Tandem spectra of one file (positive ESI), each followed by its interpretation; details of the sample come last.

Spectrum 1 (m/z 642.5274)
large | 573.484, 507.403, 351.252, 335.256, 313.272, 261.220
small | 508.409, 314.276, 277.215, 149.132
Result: Best ion formula, uncertain: C37H72NO7+. Retention 1007 s.
Peaks: 351.252 C21H35O4+; 335.256 C21H35O3+; 313.272 C19H37O3+; 277.215 C18H29O2+; 261.220 C18H29O+; 149.132 C11H17+

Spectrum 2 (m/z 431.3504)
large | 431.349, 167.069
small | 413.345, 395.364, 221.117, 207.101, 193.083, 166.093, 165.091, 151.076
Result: Likely formula C28H46O3 ([M+H]+, ion C28H47O3+). Retention 1007 s.
Candidates for C28H46O3 [M+H]+, with the chance of each: CC(=CCC1=C(O)C(C)=C(C)C(=O)C1=O)CCCC(C)CCCC(C)CCCC(C)C: 25%; CC1=C(C)C2=C(CCC(C)(CCCC(C)CCCC(C)CCCC(C)C)O2)C(=O)C1=O: 19%; 2-hexadecyl-2,7,8-trimethyl-3,4-dihydrochromene-5,6-dione, CCCCCCCCCCCCCCCCC1(C)CCC2=C(O1)C(C)=C(C)C(=O)C2=O: 3%; other: 53%
Peaks: 431.349 C28H47O3+ precursor; 413.345 C28H45O2+ loss of H2O; 221.117 C13H17O3+; 207.101 C12H15O3+; 167.069 C9H11O3+; 165.091 C10H13O2+; 151.076 C9H11O2+

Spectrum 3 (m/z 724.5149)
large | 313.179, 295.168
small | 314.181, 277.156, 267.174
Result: Best ion formula, uncertain: C44H70NO7+. Retention 1009 s.
Peaks: 313.179 C20H25O3+; 295.168 C20H23O2+; 267.174 C19H23O+

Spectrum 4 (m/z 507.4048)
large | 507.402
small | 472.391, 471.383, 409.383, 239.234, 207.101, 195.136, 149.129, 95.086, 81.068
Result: Best ion formula, uncertain: C31H55O5+. Retention 1010 s.
Peaks: 507.402 C31H55O5+ precursor; 472.391 C31H52O3+•; 471.383 C31H51O3+ loss of 2 H2O; 409.383 C30H49+ loss of CH6O5; 207.101 C12H15O3+; 95.086 C7H11+

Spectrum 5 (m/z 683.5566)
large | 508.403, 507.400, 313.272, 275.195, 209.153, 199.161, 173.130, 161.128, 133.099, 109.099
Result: Best ion formula, uncertain: C39H75N2O7+. Another ion of the same compound would help confirm this. Retention 1011 s.
Peaks: 508.403 C30H54NO5+; 507.400 C26H55N2O7+; 313.272 C19H37O3+; 275.195 C13H27N2O4+; 209.153 C13H21O2+; 161.128 C7H17N2O2+

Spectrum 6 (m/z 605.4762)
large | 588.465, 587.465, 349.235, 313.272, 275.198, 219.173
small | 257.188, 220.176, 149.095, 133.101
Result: Best ion formula, uncertain: C37H65O6+. Retention 1012 s.
Peaks: 587.465 C37H63O5+ loss of H2O; 349.235 C21H33O4+; 313.272 C19H37O3+; 275.198 C18H27O2+; 219.173 C15H23O+; 149.095 C10H13O+; 133.101 C10H13+

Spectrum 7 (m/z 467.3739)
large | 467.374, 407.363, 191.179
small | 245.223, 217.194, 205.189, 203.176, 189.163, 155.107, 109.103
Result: Best ion formula, uncertain: C28H51O5+. Possibly formed in the source. Retention 1013 s.

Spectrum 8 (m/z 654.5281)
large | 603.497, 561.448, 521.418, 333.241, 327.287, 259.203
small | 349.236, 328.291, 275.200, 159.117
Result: Likely formula C38H68O7 ([M+NH4]+, ion C38H72NO7+). Retention 1014 s.
Peaks: 561.448 C35H61O5+ loss of C3H11NO2; 521.418 C32H57O5+; 349.236 C21H33O4+; 333.241 C21H33O3+; 327.287 C20H39O3+; 275.200 C18H27O2+; 159.117 C12H15+

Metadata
Sample origin: Euphorbia cyparissias
Mass spectrometer: Maxis II q-TOF
Preparation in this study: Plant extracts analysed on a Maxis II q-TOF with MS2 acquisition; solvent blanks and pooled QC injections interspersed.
Project: Various plant parts
Tags: Euphorbia, LC-MS
